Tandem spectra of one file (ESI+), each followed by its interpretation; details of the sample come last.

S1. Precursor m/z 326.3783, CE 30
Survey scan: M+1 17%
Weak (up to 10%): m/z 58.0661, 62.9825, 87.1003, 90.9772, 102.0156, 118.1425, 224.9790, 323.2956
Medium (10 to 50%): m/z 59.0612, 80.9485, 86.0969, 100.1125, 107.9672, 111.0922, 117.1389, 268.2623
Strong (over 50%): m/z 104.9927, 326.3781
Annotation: Fragments with one fitting formula: 117.1389 C6H17N2+, 111.0922 C6H11N2+, 100.1125 C6H14N+, 86.0969 C5H12N+. Often a marker: 86.0969 (leucine or isoleucine immonium); isomers are possible. RT 807 s.

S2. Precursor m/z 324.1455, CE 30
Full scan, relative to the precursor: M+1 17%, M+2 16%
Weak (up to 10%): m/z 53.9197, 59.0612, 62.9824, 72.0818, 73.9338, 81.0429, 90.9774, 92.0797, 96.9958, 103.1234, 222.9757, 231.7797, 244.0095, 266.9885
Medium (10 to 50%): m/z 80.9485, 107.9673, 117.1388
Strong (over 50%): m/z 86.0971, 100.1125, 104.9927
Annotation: Fragments with one fitting formula: 117.1388 C6H17N2+, 103.1234 C5H15N2+, 100.1125 C6H14N+, 86.0971 C5H12N+. Often a marker: 86.0971 (leucine or isoleucine immonium); isomers are possible. RT 807 s.

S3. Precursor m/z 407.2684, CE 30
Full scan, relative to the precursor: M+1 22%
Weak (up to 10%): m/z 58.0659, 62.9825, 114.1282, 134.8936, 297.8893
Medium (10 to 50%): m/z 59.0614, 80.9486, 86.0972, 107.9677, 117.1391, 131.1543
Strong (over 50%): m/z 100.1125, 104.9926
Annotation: Fragments with one fitting formula: 117.1391 C6H17N2+, 114.1282 C7H16N+, 100.1125 C6H14N+, 86.0972 C5H12N+. Often a marker: 86.0972 (leucine or isoleucine immonium); isomers are possible. RT 807 s.

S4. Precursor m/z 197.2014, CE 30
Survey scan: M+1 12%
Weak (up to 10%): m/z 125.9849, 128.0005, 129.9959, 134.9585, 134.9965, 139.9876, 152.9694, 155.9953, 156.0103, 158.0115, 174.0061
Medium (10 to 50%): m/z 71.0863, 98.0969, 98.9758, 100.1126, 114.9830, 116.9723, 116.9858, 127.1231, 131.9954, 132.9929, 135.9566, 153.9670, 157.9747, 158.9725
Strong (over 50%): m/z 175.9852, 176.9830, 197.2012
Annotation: Composition C12H25N2+; not identified further. A better scan would help confirm this. Much of the strong signal is not assigned to this ion. RT 808 s.

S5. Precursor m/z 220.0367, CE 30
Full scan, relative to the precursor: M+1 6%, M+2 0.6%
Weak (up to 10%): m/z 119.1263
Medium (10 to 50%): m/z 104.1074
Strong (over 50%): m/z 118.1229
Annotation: No annotation. RT 808 s.

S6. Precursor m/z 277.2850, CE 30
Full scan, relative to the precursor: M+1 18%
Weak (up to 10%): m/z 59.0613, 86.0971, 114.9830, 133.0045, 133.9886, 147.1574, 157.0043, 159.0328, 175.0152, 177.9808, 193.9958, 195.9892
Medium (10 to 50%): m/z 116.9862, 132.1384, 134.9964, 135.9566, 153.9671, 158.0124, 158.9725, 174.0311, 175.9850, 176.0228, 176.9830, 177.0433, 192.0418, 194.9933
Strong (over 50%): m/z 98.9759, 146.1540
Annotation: Fragments with one fitting formula: 132.1384 C7H18NO+. RT 808 s.

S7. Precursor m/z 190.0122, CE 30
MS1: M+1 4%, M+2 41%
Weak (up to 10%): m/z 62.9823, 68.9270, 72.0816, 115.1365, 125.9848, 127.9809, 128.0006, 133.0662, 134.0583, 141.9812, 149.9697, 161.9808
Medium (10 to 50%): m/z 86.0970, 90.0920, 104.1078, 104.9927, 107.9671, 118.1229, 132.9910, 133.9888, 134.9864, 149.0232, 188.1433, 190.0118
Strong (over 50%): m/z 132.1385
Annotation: Unknown. RT 808 s.

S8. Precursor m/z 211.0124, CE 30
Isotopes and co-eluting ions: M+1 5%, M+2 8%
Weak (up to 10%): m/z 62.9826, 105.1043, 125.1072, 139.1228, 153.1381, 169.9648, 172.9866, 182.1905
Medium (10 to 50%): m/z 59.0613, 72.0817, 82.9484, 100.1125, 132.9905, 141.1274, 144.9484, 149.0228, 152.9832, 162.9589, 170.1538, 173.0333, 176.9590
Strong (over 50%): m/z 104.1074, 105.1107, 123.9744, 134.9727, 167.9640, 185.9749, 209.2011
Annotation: No confident match or formula. RT 809 s.

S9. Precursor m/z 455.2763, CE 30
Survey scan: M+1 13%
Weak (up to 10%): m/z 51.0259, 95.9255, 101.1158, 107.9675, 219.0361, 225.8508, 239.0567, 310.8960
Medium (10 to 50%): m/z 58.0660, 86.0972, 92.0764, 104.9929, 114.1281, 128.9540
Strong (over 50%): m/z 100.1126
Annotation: Fragments with one fitting formula: 114.1281 C7H16N+, 100.1126 C6H14N+, 86.0972 C5H12N+. Often a marker: 86.0972 (leucine or isoleucine immonium); isomers are possible. RT 809 s.

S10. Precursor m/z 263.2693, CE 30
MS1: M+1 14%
Weak (up to 10%): m/z 133.1419
Medium (10 to 50%): m/z 146.1540 [C8H20NO+]
Strong (over 50%): m/z 132.1384 [C7H18NO+]
Annotation: Ion C14H35N2O2+, likely [2M+H]+ of C7H17NO; structure open. Class: Organonitrogen compounds. Another ion of the same compound would help confirm this. (p = 0.74). RT 810 s.

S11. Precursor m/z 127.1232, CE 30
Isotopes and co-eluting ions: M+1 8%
Weak (up to 10%): m/z 72.0815 [C4H10N+]
Medium (10 to 50%): m/z 56.0504 [C3H6N+], 70.0659 [C4H8N+], 88.1127 [C5H14N+]
Strong (over 50%): m/z 58.0660 [C3H8N+], 127.1231 [precursor]
Annotation: Ion C7H15N2+, likely [M+H]+ of C7H14N2; structure open. (p = 0.71). RT 810 s.

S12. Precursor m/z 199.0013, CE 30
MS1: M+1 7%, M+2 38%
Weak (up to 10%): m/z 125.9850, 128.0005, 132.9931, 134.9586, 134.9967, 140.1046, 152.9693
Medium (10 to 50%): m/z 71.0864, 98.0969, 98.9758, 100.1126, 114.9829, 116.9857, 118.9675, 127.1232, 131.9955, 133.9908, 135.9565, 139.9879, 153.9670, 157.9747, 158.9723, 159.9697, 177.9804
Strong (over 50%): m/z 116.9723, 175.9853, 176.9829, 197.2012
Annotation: No annotation. RT 810 s.

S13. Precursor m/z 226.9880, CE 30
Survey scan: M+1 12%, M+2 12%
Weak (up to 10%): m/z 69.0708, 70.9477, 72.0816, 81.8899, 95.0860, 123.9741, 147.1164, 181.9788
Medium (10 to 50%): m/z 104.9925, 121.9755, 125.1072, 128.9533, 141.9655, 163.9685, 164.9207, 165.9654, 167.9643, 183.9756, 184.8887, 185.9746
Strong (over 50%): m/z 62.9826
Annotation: Likely inorganic or metal-containing ion. (p = 0.80). RT 812 s.

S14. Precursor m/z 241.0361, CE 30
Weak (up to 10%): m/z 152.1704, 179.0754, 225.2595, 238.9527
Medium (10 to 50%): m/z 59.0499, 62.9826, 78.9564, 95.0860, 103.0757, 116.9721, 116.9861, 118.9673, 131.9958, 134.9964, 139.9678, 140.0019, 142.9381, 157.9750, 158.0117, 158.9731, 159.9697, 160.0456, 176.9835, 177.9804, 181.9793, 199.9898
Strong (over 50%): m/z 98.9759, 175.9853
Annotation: Likely inorganic or metal-containing ion. (p = 0.80) The spectrum may be mixed. RT 812 s.

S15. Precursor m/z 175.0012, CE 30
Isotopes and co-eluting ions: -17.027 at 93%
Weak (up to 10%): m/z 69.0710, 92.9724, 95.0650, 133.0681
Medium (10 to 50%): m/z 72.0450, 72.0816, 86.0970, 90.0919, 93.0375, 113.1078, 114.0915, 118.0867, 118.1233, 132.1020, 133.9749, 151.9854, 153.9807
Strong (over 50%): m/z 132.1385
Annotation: Not annotated. RT 812 s.

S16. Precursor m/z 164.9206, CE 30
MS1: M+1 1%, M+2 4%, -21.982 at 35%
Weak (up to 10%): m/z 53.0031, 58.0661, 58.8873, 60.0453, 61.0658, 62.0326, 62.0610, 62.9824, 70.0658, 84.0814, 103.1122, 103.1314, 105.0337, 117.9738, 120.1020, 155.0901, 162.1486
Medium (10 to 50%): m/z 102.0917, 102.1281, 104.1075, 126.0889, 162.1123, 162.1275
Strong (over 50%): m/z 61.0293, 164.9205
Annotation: Unknown. RT 812 s.

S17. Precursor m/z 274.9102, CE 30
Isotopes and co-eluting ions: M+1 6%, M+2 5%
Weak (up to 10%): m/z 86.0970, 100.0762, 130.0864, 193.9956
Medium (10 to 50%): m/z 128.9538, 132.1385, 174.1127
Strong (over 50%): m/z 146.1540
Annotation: Unassigned. RT 813 s.

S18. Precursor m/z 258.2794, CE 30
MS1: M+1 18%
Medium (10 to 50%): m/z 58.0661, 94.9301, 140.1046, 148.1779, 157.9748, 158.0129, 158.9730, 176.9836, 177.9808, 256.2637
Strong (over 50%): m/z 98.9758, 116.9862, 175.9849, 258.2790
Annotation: Ion formula probably C16H36NO+. A better scan would help confirm this. Much of the strong signal is not assigned to this ion. RT 813 s.

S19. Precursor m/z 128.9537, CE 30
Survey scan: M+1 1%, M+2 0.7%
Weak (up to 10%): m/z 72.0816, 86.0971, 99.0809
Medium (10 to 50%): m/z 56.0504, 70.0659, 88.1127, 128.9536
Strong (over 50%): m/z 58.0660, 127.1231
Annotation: Unassigned. RT 813 s.

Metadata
Source: Homo sapiens
MS platform: Thermo Q Exactive Orbitrap
Sample metadata: material: cultured cells; genotype: IFITM3 overexpression; strain: K562; group: K562 Oe-IFITM3; chromatography: Reversed phase; ACQUITY UPLC HSS T3 (150 x 2.1mm,1.8um)
Study: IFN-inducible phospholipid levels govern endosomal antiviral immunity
